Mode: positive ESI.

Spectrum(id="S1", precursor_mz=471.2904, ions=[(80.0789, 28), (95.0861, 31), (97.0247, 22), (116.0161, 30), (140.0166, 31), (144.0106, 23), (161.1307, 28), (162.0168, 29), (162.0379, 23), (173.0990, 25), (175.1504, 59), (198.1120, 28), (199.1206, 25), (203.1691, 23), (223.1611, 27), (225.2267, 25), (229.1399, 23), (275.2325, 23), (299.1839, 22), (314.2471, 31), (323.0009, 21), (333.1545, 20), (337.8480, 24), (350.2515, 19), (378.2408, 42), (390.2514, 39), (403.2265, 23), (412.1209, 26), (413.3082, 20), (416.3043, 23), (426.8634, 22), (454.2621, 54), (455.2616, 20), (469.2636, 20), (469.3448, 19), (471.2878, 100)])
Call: Mass differences fit NH3 to 454.2621, C5H8 to 403.2265. Low-mass fragments fit 95.0861 C7H11+. Observed at 321 s.

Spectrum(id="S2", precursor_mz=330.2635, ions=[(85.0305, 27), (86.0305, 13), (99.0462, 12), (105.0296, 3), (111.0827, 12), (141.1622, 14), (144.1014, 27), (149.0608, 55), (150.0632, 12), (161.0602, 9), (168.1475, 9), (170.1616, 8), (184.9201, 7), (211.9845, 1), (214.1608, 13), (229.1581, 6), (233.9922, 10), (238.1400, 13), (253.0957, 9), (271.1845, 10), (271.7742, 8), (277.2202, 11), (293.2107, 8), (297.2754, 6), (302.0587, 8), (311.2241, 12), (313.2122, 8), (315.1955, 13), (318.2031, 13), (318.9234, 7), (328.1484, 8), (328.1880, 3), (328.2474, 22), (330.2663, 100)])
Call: Tentative composition C18H36NO4+. Observed at 282 s.

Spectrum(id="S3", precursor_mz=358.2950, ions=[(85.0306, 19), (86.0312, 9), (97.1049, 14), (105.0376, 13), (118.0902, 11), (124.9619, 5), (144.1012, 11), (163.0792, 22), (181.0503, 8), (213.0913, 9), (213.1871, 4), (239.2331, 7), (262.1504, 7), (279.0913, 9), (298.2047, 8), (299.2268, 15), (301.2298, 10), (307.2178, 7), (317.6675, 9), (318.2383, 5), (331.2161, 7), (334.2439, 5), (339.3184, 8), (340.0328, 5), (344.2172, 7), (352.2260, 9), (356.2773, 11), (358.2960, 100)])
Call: Tentative composition C20H40NO4+. This scan alone may not settle the call. Observed at 323 s.

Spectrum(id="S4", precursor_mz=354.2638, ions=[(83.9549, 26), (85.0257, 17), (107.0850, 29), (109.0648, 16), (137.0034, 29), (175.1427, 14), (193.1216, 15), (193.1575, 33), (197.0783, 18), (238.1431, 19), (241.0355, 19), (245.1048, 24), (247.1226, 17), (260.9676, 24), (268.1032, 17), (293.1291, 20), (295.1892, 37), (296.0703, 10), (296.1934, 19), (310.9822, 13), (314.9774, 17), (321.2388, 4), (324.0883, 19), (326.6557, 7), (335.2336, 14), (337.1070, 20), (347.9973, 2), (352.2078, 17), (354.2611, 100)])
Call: Tentative composition C20H36NO4+. Much of the strong signal is not assigned to this ion. Observed at 293 s.

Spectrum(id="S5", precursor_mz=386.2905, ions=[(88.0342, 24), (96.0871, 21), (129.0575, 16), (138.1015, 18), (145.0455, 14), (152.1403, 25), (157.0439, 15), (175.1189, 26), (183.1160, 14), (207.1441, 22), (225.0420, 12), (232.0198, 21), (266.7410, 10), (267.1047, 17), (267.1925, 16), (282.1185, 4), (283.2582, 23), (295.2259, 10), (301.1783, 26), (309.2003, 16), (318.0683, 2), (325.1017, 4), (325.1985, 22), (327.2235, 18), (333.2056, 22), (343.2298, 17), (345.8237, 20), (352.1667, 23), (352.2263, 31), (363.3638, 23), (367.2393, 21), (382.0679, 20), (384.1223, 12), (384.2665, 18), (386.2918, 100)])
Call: Tentative composition C21H40NO5+. This scan alone may not settle the call. Much of the strong signal is not assigned to this ion. Observed at 287 s.

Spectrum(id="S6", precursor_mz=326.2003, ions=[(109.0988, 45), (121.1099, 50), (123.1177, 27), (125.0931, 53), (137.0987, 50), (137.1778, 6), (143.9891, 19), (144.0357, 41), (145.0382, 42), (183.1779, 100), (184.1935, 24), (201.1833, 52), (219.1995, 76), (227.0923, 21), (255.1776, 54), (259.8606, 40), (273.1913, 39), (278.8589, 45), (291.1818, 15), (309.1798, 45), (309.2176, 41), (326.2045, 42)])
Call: Tentative composition C14H32NO5S+. This ion alone may not settle the call. Much of the strong signal is not assigned to this ion. Observed at 324 s.

Spectrum(id="S7", precursor_mz=219.1585, ions=[(114.0447, 5), (127.1114, 47, "C8H15O+ (C3H8O3 lost)"), (145.1196, 46), (163.1329, 12, "C8H19O3+ (C3H4O lost)"), (179.0976, 28), (192.0234, 34), (201.1481, 100, "C11H21O3+ (H2O lost)")])
Call: Tentatively the lipid MG 8:0 (C11H22O4, [M+H]+). Confidence 0.60. Observed at 264 s.

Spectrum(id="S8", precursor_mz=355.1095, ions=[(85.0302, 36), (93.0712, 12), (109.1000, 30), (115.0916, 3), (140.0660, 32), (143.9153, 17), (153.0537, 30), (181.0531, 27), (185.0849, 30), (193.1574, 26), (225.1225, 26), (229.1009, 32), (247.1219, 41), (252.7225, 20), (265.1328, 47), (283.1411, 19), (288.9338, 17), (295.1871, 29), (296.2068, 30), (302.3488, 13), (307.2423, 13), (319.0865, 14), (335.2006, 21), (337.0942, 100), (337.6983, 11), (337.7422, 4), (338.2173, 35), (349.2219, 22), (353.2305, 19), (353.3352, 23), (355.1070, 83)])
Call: Mass differences fit 2 H2O to 319.0865. Low-mass fragments fit 93.0712 C7H9+. Observed at 290 s.

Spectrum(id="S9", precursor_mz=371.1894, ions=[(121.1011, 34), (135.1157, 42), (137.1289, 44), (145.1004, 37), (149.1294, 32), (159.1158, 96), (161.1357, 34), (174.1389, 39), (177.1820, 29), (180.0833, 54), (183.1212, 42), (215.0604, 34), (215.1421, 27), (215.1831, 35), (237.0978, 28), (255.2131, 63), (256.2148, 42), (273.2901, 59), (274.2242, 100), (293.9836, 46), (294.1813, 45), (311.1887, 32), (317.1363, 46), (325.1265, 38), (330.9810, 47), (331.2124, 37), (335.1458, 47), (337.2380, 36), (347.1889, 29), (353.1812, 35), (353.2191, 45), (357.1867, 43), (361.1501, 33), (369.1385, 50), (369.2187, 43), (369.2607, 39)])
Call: Tentative composition C19H31O5S+. Much of the strong signal is not assigned to this ion. Observed at 264 s.

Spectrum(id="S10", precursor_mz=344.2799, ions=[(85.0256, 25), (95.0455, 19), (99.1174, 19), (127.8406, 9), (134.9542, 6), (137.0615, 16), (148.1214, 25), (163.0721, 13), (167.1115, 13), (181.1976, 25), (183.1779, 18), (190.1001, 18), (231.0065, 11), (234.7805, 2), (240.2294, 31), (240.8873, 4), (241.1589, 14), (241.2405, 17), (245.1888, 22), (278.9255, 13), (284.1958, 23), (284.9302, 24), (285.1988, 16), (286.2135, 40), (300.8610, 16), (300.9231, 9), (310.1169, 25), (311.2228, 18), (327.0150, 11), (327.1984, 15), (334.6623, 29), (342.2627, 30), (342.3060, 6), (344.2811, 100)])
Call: Tentative composition C19H38NO4+. Much of the strong signal is not assigned to this ion. Observed at 301 s.

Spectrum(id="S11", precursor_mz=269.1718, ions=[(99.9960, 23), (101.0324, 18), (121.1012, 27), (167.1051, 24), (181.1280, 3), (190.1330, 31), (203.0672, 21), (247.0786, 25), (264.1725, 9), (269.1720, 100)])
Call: Tentative composition C13H26NaO4+. This ion alone may not settle the call. Observed at 313 s.

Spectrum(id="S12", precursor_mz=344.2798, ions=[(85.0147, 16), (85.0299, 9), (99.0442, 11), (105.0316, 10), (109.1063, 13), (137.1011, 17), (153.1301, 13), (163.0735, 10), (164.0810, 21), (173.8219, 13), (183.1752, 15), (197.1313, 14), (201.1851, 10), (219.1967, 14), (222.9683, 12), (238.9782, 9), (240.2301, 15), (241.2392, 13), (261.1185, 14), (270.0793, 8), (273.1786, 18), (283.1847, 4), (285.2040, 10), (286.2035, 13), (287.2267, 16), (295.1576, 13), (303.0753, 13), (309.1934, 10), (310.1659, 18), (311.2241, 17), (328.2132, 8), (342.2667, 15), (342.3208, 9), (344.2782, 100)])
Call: The ion is C19H38NO4+. This scan alone may not settle the call. Observed at 302 s.

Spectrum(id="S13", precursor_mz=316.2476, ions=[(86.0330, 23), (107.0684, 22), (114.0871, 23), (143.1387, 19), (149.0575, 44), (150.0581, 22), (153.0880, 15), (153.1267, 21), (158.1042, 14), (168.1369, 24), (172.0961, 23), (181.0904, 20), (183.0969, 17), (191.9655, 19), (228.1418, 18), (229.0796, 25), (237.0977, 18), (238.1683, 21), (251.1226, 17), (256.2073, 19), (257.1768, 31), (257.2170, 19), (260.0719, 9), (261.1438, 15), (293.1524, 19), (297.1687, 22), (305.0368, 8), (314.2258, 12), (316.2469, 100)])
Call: Tentative composition C17H34NO4+. This scan alone may not settle the call. Much of the strong signal is not assigned to this ion. Observed at 262 s.

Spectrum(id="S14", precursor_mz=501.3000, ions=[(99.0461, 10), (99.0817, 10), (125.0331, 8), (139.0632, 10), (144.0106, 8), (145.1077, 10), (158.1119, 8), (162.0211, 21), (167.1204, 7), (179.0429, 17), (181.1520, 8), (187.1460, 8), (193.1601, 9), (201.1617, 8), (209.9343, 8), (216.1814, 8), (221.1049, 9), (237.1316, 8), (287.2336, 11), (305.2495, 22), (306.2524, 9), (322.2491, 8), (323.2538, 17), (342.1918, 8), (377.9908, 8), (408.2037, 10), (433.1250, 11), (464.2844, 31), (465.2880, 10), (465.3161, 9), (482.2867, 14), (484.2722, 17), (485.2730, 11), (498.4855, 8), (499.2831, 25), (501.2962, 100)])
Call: Mass differences fit NH3 to 484.2722. Low-mass fragments fit 99.0817 C6H11O+. Observed at 277 s.

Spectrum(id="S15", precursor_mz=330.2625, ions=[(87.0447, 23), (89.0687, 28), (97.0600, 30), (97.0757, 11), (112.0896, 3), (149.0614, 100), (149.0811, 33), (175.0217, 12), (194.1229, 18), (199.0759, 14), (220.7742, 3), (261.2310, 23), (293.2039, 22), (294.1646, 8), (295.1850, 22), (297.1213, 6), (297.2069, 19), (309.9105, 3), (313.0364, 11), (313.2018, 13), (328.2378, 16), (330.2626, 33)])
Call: Tentative composition C18H36NO4+. This scan alone may not settle the call. Much of the strong signal is not assigned to this ion. Observed at 286 s.

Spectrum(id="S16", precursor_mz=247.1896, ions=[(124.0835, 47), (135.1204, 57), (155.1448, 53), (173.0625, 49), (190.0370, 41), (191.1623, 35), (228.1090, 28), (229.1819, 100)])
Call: Tentative composition C13H27O4+. Much of the strong signal is not assigned to this ion. Observed at 315 s.

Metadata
Source: Homo sapiens
Acquired on: maXis
Material: skin swab, Armpit
Method: C18 positive ESI, maXis Q-TOF
Time: week 9
Treatment: personal products resumed
Clinical group: healthy
Data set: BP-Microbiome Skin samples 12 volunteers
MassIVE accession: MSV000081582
